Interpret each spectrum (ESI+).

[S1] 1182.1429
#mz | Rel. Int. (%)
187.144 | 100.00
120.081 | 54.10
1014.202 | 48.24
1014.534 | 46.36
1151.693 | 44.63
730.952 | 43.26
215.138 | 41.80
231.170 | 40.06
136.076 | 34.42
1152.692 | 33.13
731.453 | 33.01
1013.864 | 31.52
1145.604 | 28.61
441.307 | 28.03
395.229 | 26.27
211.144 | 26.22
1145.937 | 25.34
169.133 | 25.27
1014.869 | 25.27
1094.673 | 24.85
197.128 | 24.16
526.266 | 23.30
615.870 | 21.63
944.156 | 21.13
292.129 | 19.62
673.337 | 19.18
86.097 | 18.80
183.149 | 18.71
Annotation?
Fragments with one fitting formula: 136.076 C8H10NO+, 120.081 C8H10N+. Commonly read as 136.076 (tyrosine immonium), 120.081 (phenylalanine immonium), though other structures fit. Formula: undetermined. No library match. It comes off at 5.4 min.

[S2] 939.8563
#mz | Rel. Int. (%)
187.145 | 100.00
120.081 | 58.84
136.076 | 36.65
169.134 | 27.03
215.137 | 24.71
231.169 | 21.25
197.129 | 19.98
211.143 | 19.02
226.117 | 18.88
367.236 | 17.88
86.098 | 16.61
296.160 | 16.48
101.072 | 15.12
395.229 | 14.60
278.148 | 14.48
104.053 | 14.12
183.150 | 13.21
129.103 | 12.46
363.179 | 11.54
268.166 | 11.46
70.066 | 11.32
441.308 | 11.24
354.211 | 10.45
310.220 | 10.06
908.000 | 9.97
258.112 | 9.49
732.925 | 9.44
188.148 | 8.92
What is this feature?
Fragments with one fitting formula: 169.134 C9H17N2O+, 129.103 C6H13N2O+, 120.081 C8H10N+, 101.072 C4H9N2O+, 70.066 C4H8N+. Commonly read as 120.081 (phenylalanine immonium), though other structures fit. Formula: undetermined. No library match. It comes off at 5.5 min.

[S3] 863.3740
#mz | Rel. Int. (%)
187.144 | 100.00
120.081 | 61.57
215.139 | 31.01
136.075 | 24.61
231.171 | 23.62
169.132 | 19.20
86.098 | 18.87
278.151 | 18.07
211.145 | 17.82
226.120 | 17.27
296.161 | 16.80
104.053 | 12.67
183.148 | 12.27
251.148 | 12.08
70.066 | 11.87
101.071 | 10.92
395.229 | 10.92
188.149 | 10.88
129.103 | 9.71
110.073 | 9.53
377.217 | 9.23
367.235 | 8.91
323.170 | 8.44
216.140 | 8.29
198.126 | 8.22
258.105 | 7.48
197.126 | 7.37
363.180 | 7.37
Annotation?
Fragments with one fitting formula: 120.081 C8H10N+, 101.071 C4H9N2O+. Commonly read as 120.081 (phenylalanine immonium), though other structures fit. Formula: undetermined. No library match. It comes off at 5.5 min.

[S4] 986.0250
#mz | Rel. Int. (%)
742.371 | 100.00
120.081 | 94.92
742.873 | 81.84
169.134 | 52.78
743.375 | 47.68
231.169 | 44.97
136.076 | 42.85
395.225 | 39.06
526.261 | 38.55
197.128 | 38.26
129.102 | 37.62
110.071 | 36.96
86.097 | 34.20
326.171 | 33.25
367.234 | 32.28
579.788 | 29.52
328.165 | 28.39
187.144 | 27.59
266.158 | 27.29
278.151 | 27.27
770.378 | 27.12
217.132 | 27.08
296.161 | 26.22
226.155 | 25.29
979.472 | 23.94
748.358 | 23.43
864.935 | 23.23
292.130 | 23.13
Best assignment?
Fragments with one fitting formula: 169.134 C9H17N2O+, 129.102 C6H13N2O+, 120.081 C8H10N+, 110.071 C5H8N3+, 86.097 C5H12N+. Commonly read as 120.081 (phenylalanine immonium), 110.071 (histidine immonium), 86.097 (leucine or isoleucine immonium), though other structures fit. Formula: undetermined. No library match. It comes off at 5.5 min.

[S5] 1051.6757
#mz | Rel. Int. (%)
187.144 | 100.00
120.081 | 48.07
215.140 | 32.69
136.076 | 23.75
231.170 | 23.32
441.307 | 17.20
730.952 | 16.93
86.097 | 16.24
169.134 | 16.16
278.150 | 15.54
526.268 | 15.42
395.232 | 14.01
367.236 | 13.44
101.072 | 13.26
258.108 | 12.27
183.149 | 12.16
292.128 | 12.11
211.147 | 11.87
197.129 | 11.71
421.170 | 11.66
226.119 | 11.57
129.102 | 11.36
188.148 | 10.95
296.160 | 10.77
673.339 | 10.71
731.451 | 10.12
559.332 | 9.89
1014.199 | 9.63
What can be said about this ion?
Fragments with one fitting formula: 169.134 C9H17N2O+, 136.076 C8H10NO+, 129.102 C6H13N2O+, 120.081 C8H10N+, 101.072 C4H9N2O+, 86.097 C5H12N+. Commonly read as 136.076 (tyrosine immonium), 120.081 (phenylalanine immonium), 86.097 (leucine or isoleucine immonium), though other structures fit. Formula: undetermined. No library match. It comes off at 5.5 min.

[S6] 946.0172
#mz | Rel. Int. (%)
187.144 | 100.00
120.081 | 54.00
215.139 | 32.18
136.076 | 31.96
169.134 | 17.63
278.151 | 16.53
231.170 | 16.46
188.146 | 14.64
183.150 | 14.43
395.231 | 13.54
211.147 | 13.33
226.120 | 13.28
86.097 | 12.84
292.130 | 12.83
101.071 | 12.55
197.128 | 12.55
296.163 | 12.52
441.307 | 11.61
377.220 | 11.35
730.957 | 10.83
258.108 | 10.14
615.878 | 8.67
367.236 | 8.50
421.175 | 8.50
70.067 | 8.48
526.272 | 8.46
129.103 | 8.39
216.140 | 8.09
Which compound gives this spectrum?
Fragments with one fitting formula: 169.134 C9H17N2O+, 136.076 C8H10NO+, 120.081 C8H10N+, 101.071 C4H9N2O+, 86.097 C5H12N+. Commonly read as 136.076 (tyrosine immonium), 120.081 (phenylalanine immonium), though other structures fit. Formula: undetermined. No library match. It comes off at 5.6 min.

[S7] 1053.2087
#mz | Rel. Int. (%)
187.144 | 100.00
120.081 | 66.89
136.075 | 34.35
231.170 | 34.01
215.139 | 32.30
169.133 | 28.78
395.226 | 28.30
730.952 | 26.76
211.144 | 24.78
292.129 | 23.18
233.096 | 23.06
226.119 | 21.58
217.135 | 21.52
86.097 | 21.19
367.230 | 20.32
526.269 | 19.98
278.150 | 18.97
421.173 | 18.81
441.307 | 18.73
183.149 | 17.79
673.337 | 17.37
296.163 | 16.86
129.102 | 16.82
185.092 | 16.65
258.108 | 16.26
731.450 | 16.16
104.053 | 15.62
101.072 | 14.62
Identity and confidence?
Fragments with one fitting formula: 129.102 C6H13N2O+, 120.081 C8H10N+. Commonly read as 120.081 (phenylalanine immonium), though other structures fit. Formula: undetermined. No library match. It comes off at 5.6 min.

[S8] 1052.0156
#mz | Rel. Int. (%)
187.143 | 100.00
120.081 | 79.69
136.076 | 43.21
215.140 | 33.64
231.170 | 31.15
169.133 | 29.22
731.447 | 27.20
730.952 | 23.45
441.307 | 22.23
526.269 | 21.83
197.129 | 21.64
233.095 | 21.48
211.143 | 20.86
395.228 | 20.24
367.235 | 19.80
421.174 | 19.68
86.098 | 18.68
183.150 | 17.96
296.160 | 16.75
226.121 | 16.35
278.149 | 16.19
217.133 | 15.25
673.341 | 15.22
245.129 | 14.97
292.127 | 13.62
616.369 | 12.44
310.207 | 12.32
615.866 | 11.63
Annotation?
Fragments with one fitting formula: 136.076 C8H10NO+, 120.081 C8H10N+. Commonly read as 136.076 (tyrosine immonium), 120.081 (phenylalanine immonium), though other structures fit. Formula: undetermined. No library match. It comes off at 5.6 min.

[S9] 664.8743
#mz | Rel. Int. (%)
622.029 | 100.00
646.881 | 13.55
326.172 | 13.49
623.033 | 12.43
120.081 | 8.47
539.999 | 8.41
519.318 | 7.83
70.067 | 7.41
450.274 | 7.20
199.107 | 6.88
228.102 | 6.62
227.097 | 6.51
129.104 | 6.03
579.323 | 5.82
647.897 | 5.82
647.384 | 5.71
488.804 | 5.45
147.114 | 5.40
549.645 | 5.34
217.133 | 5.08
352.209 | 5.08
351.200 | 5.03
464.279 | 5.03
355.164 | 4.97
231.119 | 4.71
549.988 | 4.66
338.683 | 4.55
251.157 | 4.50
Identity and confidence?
Fragments with one fitting formula: 147.114 C6H15N2O2+, 120.081 C8H10N+. Formula: undetermined. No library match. It comes off at 6.2 min.

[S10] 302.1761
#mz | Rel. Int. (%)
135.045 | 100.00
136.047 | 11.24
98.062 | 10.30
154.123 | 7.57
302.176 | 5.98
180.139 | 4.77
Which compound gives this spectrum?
Formula candidates: C18H24NO3+ (score 0.65, explains 45%). If right, neutral C18H23NO3, [M+H]+. Under C18H24NO3+: assigned ions: 180.139 C11H18NO+, 154.123 C9H16NO+, 135.045 C8H7O2+. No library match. It comes off at 6.2 min.

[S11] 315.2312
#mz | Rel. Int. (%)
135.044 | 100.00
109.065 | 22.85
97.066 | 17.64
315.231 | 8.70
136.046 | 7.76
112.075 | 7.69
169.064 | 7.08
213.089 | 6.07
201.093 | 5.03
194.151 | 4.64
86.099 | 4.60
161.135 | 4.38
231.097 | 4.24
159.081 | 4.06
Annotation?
Fragments with one fitting formula: 109.065 C7H9O+, 97.066 C6H9O+. Formula candidates: C21H31O2+ (score 0.29, explains 41%). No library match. It comes off at 6.7 min.

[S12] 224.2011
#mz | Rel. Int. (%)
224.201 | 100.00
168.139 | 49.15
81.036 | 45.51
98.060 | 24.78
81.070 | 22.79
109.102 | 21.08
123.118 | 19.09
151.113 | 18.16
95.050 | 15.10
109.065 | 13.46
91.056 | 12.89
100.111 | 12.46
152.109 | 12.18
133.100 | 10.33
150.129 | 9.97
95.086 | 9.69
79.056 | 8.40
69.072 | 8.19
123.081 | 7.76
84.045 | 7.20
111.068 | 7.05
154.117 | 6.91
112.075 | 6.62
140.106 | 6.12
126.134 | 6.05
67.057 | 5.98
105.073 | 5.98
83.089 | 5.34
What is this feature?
Likely the lipid FA 10:2 amide of isobutylamine (C14H25NO, [M+H]+). It comes off at 6.8 min.
Peak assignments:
81.070: C6H9+
84.045: C4H6NO+
95.050: C6H7O+
95.086: C7H11+
98.060: C5H8NO+
109.065: C7H9O+
109.102: C8H13+
123.081: C8H11O+
123.118: C9H15+
140.106: C8H14NO+ (C6H12 lost)
151.113: C10H15O+ (C4H11N lost)
168.139: C10H18NO+ (C4H8 lost)
224.201: C14H26NO+ (precursor)

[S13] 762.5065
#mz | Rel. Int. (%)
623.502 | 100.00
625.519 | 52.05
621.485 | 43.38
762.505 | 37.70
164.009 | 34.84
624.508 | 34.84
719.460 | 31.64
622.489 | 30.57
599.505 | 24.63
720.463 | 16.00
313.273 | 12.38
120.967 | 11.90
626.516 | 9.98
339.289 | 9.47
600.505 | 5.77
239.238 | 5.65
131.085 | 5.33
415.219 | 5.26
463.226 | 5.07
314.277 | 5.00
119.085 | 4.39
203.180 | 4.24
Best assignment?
Tentatively the lipid PE 36:4 (C41H74NO8P, [M+Na]+). Another ion of the same compound would help confirm this. It comes off at 7.5 min.
Peak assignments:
131.085: C10H11+
164.009: C2H8NNaO4P+
203.180: C15H23+
239.238: C16H31O+
313.273: C19H37O3+
339.289: C19H40NaO3+
599.505: C39H67O4+
621.485: C39H66NaO4+
625.519: C39H70NaO4+
626.516: C40H68NO4+
762.505: C41H74NNaO8P+ (precursor)

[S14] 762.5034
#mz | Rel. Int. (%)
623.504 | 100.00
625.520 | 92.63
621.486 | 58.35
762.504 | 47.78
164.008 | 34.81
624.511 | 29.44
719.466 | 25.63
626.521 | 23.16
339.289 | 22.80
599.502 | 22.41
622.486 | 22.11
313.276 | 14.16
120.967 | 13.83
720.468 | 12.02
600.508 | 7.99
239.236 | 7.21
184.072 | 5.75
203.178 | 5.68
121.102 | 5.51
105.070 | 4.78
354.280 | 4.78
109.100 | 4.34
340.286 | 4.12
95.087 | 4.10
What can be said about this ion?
Precursor loses C2H8NO4P to 621.486. Fragments with one fitting formula: 121.102 C9H13+. Formula: undetermined. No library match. It comes off at 7.9 min.

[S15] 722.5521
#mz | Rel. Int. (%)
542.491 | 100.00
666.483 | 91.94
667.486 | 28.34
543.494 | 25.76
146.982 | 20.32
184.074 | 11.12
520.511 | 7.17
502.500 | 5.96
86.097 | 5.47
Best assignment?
Ion C40H77NNaO8+, likely [M+Na]+ of C40H77NO8; structure open. Some main peaks are unassigned, so the spectrum may be mixed. It comes off at 8.7 min.

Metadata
Source given for the study: food fermentation metagenome
Acquired on: maXis
Sample: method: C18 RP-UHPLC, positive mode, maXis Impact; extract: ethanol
Dataset: GFOP - Food - Plate6 chocolate tea egg
